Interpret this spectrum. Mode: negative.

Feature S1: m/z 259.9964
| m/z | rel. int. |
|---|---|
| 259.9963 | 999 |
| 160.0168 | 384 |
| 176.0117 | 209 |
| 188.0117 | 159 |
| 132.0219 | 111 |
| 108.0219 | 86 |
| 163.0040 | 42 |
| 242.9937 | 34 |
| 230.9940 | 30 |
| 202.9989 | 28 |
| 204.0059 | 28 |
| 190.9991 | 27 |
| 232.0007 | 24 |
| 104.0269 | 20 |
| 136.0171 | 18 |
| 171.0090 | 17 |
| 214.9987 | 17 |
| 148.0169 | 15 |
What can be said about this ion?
Tentative formulas, best first: C8H7NO7P- 0.16. Collision energy 27.5.

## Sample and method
Organism listed for the study: Stachyurus yunnanensis
Instrument: Q Exactive
Dataset: Reference metabolome of Stachyurus yunnanensis, several tissues, redundant spectra removed
